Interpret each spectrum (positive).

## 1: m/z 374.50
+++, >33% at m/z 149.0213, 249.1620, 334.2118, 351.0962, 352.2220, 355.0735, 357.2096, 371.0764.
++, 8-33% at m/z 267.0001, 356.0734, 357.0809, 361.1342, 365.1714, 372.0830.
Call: Reads as siloxane background ion. This scan alone may not settle the call. tR 6.6 min.

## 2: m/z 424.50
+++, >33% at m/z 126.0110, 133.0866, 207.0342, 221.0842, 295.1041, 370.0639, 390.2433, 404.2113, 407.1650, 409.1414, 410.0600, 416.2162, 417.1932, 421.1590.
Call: Reads as siloxane background ion. This scan alone may not settle the call. tR 6.7 min.

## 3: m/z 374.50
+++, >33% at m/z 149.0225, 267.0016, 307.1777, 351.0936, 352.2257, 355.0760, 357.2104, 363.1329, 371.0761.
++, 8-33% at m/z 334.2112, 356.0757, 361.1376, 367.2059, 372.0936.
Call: Reads as siloxane background ion. This scan alone may not settle the call. tR 6.7 min.

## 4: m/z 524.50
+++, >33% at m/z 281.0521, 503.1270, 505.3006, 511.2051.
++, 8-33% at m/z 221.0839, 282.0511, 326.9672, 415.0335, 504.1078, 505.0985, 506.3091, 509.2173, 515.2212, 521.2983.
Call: Reads as siloxane background ion. This scan alone may not settle the call. tR 6.6 min.

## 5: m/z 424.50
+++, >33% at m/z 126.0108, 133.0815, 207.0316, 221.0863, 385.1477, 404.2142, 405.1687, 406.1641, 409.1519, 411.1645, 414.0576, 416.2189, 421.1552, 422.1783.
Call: Reads as siloxane background ion. This scan alone may not settle the call. tR 6.7 min.

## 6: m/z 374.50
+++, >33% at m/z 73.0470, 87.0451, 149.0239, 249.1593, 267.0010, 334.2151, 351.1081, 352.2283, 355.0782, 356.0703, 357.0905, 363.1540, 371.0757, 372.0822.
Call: Reads as siloxane background ion. This scan alone may not settle the call. tR 6.7 min.

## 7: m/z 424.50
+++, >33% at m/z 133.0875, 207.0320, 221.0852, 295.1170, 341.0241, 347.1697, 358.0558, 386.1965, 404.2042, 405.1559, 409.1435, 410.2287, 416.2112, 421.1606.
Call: Reads as siloxane background ion. This scan alone may not settle the call. tR 6.7 min.

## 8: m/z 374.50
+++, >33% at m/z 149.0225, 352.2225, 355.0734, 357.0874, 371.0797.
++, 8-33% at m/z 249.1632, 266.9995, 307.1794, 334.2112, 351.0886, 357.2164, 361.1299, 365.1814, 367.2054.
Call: Reads as siloxane background ion. This scan alone may not settle the call. tR 6.7 min.

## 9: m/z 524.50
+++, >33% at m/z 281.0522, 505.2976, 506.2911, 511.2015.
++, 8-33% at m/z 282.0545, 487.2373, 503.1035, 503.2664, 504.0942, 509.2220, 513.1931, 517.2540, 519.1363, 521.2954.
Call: Reads as siloxane background ion. This scan alone may not settle the call. tR 6.7 min.

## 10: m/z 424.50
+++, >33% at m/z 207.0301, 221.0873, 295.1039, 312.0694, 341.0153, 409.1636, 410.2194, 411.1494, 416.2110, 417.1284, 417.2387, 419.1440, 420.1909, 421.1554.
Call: Reads as siloxane background ion. This scan alone may not settle the call. tR 6.7 min.

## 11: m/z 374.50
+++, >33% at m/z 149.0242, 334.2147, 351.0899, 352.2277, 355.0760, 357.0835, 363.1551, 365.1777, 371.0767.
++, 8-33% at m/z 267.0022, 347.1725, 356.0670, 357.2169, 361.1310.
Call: Reads as siloxane background ion. This scan alone may not settle the call. tR 6.7 min.

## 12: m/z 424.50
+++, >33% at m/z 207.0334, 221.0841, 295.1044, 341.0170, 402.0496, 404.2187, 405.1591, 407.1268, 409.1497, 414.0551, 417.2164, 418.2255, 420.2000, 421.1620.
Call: Reads as siloxane background ion. This scan alone may not settle the call. tR 6.6 min.

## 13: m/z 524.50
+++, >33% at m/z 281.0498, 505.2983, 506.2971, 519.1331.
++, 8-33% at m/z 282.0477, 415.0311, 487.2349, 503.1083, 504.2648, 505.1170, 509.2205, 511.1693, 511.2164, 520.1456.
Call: Reads as siloxane background ion. This scan alone may not settle the call. tR 6.7 min.

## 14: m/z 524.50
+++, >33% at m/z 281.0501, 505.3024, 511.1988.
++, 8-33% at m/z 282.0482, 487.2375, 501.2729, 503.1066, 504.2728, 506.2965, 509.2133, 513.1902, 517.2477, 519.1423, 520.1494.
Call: Reads as siloxane background ion. This scan alone may not settle the call. tR 6.6 min.

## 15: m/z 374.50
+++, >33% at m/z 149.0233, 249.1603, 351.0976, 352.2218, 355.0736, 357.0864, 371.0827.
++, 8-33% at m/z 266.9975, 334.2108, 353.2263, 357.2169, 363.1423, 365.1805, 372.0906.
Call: Reads as siloxane background ion. This scan alone may not settle the call. tR 6.7 min.

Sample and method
Species: Homo sapiens
Mass spectrometer: TripleTOF 5600+
Material: serum
Clinical group: NASH with hepatocellular carcinoma
Method: SWATH positive mode
Dataset: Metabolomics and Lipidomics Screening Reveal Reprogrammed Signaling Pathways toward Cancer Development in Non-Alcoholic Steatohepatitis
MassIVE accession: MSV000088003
